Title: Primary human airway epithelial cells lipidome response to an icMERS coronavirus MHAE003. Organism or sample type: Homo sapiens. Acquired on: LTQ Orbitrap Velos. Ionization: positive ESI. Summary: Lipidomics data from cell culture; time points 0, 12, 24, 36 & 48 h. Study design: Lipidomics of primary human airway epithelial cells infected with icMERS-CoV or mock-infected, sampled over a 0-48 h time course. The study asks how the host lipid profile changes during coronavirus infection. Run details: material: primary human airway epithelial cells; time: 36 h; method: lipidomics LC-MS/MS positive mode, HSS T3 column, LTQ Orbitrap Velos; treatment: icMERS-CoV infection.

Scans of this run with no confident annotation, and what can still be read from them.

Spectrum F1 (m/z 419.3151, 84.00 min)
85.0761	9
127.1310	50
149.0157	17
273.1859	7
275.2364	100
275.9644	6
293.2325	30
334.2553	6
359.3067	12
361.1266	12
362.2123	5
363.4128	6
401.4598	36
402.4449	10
Best ion formula, uncertain: C26H43O4+. Some main peaks are unassigned, so the spectrum may be mixed.

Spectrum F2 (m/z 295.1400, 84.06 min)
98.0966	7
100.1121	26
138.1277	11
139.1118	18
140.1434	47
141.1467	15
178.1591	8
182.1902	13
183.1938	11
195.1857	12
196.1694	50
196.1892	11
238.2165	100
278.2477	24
By mass alone: 140.1434 C9H18N+, 138.1277 C9H16N+, 100.1121 C6H14N+, 98.0966 C6H12N+. Formula: undetermined. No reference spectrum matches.

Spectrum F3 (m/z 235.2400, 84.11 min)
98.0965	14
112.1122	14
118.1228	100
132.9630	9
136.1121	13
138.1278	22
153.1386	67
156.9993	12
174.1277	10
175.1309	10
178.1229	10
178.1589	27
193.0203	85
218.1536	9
The ion at 118.1228 would be the monomer if this is a proton-bound dimer. By mass alone: 118.1228 C6H16NO+. Formula: undetermined. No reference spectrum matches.

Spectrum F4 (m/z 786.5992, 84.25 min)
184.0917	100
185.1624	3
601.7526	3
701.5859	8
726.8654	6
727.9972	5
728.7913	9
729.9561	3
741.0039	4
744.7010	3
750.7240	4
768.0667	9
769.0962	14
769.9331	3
Best ion formula, uncertain: C44H85NO8P+. A better scan would help confirm this. Some main peaks are unassigned, so the spectrum may be mixed.

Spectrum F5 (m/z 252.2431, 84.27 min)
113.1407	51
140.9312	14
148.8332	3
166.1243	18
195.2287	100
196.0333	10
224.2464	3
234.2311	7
Composition C15H30N3+; not identified further. A better scan would help confirm this. Some main peaks are unassigned, so the spectrum may be mixed.

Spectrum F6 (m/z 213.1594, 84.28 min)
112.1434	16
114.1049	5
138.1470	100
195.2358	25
Best ion formula, uncertain: C11H21N2O2+. Some main peaks are unassigned, so the spectrum may be mixed.

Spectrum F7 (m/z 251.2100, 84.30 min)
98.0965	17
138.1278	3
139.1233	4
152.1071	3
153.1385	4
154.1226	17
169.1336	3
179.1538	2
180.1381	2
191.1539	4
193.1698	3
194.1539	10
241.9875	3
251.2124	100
Candidate ion formulas, none certain: C15H27N2O+, score 0.73. If right, neutral C15H26N2O, [M+H]+. Assuming C15H27N2O+: peaks explained: 194.1539 C12H20NO+, 193.1698 C12H21N2+, 191.1539 C12H19N2+, 180.1381 C11H18NO+, 179.1538 C11H19N2+, 169.1336 C9H17N2O+, 154.1226 C9H16NO+, 153.1385 C9H17N2+, 152.1071 C9H14NO+, 139.1233 C8H15N2+, 138.1278 C9H16N+, 98.0965 C6H12N+. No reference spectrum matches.

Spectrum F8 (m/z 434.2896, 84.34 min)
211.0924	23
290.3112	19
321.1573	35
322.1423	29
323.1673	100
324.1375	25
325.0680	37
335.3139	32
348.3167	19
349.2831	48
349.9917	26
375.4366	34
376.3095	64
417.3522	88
Best ion formula, uncertain: C25H40NO5+. A better scan would help confirm this. Some main peaks are unassigned, so the spectrum may be mixed.

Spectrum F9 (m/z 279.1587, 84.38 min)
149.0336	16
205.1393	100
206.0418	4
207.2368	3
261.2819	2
Best ion formula, uncertain: C16H23O4+. Some main peaks are unassigned, so the spectrum may be mixed.

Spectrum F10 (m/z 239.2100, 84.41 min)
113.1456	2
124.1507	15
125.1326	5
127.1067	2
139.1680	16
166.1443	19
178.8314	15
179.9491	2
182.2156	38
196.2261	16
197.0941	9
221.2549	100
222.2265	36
Composition C14H27N2O+; not identified further. A better scan would help confirm this. Some main peaks are unassigned, so the spectrum may be mixed.

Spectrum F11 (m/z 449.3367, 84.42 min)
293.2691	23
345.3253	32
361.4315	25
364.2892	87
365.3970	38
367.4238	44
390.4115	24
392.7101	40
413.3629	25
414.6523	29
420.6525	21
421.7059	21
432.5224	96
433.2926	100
Best ion formula, uncertain: C26H45N2O4+. Some main peaks are unassigned, so the spectrum may be mixed.

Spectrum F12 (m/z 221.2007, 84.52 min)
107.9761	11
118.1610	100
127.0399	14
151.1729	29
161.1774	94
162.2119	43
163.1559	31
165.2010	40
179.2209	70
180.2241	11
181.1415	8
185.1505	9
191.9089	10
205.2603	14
Best ion formula, uncertain: C14H25N2+. Another ion of the same compound would help confirm this. Some main peaks are unassigned, so the spectrum may be mixed.

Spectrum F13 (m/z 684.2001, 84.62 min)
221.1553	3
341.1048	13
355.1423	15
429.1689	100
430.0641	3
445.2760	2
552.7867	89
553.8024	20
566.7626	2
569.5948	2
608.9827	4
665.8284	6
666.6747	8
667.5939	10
Likely siloxane background ion. A better scan would help confirm this. Confidence 0.93.

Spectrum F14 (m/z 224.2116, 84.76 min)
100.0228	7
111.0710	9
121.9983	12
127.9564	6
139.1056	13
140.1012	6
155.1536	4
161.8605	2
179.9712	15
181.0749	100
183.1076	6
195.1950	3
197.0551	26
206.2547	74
Composition C13H26N3+; not identified further. A better scan would help confirm this. Some main peaks are unassigned, so the spectrum may be mixed.

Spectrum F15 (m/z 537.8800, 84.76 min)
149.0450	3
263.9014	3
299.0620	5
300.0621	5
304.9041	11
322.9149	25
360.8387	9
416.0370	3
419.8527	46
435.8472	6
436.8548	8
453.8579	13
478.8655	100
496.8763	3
Likely inorganic or metal-containing ion. Confidence 0.80.
